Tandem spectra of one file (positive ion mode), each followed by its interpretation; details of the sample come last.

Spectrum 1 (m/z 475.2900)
{"peak_list": {"72.0811": [77, "C4H10N+"],"84.0809": [31, "C5H10N+"],"86.0965": [100, "C5H12N+"],"129.1021": [71, "C6H13N2O+"],"147.1131": [24, "C6H15N2O2+"],"187.1445": [82, "C9H19N2O2+"],"201.1238": [27, "C9H17N2O3+"],"215.1399": [22, "C10H19N2O3+"],"261.1559": [46, "C10H21N4O4+"],"475.2871": [37, "C25H39N4O5+ (precursor)"]}}
Annotation?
Tentative composition C25H39N4O5+. This spectrum alone may not be enough to confirm it. Estimated probability 0.61. RT = 1.9 min

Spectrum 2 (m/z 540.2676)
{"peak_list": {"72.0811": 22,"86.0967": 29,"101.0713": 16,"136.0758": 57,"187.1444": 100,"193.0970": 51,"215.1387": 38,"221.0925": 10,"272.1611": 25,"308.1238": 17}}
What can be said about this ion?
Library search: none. No formula scored well. Low-mass fragments fit 136.0758 C8H10NO+, 101.0713 C4H9N2O+, 86.0967 C5H12N+, 72.0811 C4H10N+. RT = 2.0 min

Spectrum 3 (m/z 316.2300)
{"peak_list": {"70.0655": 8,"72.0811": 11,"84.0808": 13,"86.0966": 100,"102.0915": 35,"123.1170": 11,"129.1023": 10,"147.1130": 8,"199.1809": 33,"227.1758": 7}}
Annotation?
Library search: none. No formula scored well. Low-mass fragments fit 123.1170 C9H15+, 102.0915 C5H12NO+, 86.0966 C5H12N+, 84.0808 C5H10N+, 72.0811 C4H10N+, 70.0655 C4H8N+. RT = 1.9 min

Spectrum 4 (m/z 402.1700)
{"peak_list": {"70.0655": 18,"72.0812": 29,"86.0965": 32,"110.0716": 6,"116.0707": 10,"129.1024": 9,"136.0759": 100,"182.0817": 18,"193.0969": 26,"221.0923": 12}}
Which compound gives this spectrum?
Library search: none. No formula scored well. Low-mass fragments fit 136.0759 C8H10NO+, 129.1024 C6H13N2O+, 116.0707 C5H10NO2+, 86.0965 C5H12N+, 72.0812 C4H10N+, 70.0655 C4H8N+. RT = 1.6 min

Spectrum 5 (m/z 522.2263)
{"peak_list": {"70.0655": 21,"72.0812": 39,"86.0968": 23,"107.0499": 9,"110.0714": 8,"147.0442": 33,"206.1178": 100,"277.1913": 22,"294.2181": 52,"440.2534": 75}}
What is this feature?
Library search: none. Tentative formulas, best first: C25H36N3O7S+, score 0.29. Low-mass fragments fit 110.0714 C5H8N3+, 107.0499 C7H7O+, 86.0968 C5H12N+, 72.0812 C4H10N+, 70.0655 C4H8N+. RT = 2.0 min

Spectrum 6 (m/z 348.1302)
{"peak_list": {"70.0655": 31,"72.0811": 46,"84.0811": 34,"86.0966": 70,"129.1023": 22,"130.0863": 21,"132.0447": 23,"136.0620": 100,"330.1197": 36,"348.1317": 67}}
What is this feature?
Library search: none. Tentative formulas, best first: C15H18N5O5+, score 0.78. Top candidate: [M+H]+ of C15H17N5O5. If C15H18N5O5+: peaks explained: 330.1197 C15H16N5O4+, 136.0620 C5H6N5+, 132.0447 C8H6NO+, 130.0863 C6H12NO2+, 129.1023 C6H13N2O+, 86.0966 C5H12N+, 84.0811 C5H10N+, 72.0811 C4H10N+, 70.0655 C4H8N+. Precursor loses H2O to 330.1197. RT = 2.1 min

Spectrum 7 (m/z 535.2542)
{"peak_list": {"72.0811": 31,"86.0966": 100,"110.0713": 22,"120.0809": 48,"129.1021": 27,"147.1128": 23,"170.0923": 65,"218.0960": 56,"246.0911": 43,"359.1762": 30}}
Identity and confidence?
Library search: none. No formula scored well. Low-mass fragments fit 170.0923 C7H12N3O2+, 147.1128 C6H15N2O2+, 120.0809 C8H10N+, 110.0713 C5H8N3+, 86.0966 C5H12N+, 72.0811 C4H10N+. RT = 2.1 min

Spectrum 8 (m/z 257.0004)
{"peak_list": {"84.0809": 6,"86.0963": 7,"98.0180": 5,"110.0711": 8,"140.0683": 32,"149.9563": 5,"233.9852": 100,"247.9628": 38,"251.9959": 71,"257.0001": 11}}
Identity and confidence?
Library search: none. No formula scored well. RT = 1.6 min

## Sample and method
Organism: Mus musculus
MS platform: Q Exactive
Extract: methanol-water (1:1)
Method: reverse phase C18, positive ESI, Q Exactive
Title: ABX 3D Mouse Plates 1-16
